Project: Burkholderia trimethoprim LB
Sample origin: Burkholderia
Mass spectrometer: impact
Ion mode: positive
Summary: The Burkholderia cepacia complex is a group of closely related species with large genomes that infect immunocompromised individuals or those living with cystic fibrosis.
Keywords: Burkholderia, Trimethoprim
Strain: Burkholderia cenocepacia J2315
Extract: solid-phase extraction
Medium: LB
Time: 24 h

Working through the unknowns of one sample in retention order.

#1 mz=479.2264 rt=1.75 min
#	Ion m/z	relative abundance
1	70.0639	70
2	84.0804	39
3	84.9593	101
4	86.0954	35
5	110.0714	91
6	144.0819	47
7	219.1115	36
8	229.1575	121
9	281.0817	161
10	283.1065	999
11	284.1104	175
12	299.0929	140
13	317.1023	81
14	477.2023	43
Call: Ion C24H32N4NaO5+, likely [M+Na]+ of C24H32N4O5; structure open. This ion alone may not settle the call. Estimated probability 0.85.
Fragment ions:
  110.0714 = C5H8N3+
  144.0819 = C10H10N+
  317.1023 = C16H14N4NaO2+

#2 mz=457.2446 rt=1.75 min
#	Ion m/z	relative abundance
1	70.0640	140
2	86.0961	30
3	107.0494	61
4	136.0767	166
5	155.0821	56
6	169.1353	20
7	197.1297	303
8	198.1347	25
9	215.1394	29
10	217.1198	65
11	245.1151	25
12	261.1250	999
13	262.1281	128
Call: [M+H]+ of C24H32N4O5; a weak lead is Mabetailiamide, CC(C)C1NC(=O)C2CCCN2C(=O)C(Cc2ccc(O)cc2)NC(=O)C2CCCN2C1=O or something close to it. Estimated probability 0.60.
Fragment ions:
  107.0494 = C7H7O+
  136.0767 = C8H10NO+
  155.0821 = C7H11N2O2+
  197.1297 = C10H17N2O2+
  217.1198 = C9H17N2O4+
  261.1250 = C14H17N2O3+
Ranked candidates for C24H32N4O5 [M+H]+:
  Mabetailiamide, CC(C)C1NC(=O)C2CCCN2C(=O)C(Cc2ccc(O)cc2)NC(=O)C2CCCN2C1=O 60%
  not listed 40%

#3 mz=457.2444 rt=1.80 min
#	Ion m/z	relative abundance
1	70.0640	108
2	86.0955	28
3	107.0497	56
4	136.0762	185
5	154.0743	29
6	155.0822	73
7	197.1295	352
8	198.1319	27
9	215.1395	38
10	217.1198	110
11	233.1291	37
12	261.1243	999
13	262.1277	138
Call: [M+H]+ of C24H32N4O5; a weak lead is Mabetailiamide, CC(C)C1NC(=O)C2CCCN2C(=O)C(Cc2ccc(O)cc2)NC(=O)C2CCCN2C1=O or something close to it. Estimated probability 0.60.
Fragment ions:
  107.0497 = C7H7O+
  136.0762 = C8H10NO+
  155.0822 = C7H11N2O2+
  197.1295 = C10H17N2O2+
  217.1198 = C9H17N2O4+
  261.1243 = C14H17N2O3+
Ranked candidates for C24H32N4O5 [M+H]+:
  Mabetailiamide, CC(C)C1NC(=O)C2CCCN2C(=O)C(Cc2ccc(O)cc2)NC(=O)C2CCCN2C1=O 60%
  not listed 40%

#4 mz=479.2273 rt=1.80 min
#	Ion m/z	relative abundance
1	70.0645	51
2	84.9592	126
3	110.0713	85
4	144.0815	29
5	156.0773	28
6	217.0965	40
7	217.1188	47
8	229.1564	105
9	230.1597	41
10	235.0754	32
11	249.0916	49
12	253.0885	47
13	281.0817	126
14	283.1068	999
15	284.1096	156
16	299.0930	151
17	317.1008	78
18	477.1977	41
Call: Ion C24H32N4NaO5+, likely [M+Na]+ of C24H32N4O5; structure open. This ion alone may not settle the call. Estimated probability 0.79.
Fragment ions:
  70.0645 = C4H8N+
  110.0713 = C5H8N3+
  253.0885 = C16H13O3+
  317.1008 = C16H14N4NaO2+

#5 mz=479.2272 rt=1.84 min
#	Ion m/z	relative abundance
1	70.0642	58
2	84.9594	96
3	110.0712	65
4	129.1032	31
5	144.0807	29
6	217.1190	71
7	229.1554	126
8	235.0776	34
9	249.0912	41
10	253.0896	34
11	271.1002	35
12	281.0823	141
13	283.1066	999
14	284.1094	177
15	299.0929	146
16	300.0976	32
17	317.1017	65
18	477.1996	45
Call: Tentative composition C24H32N4NaO5+. This ion alone may not settle the call. Estimated probability 0.70.
Fragment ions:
  70.0642 = C4H8N+
  110.0712 = C5H8N3+
  317.1017 = C16H14N4NaO2+

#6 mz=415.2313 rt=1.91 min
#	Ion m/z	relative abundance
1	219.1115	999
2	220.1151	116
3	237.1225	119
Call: Tentative composition C20H32N4NaO4+. Estimated probability 0.80.
Fragment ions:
  237.1225 = C10H18N2NaO3+

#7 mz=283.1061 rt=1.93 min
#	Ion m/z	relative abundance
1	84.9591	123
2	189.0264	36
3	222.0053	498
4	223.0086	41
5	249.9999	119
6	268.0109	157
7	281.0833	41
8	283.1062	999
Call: Tentative composition C14H16N2NaO3+. A better scan would help confirm this.

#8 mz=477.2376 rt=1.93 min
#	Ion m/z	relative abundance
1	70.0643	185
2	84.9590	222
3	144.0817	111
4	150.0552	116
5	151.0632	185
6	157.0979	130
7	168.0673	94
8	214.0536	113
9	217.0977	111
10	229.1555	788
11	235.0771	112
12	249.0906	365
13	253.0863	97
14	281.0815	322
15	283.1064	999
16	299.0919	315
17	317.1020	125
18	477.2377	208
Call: Ion C20H37N4O7S+, likely [M+H]+ of C20H36N4O7S; structure open. Estimated probability 0.75.
Fragment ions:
  70.0643 = C4H8N+
  144.0817 = C10H10N+
  150.0552 = C8H8NO2+
  151.0632 = C6H7N4O+
  157.0979 = C7H13N2O2+
  168.0673 = C8H10NO3+
  214.0536 = C9H12NO3S+
  217.0977 = C12H13N2O2+
  281.0815 = C9H17N2O6S+
  299.0919 = C9H19N2O7S+
  477.2377 = C20H37N4O7S+ precursor
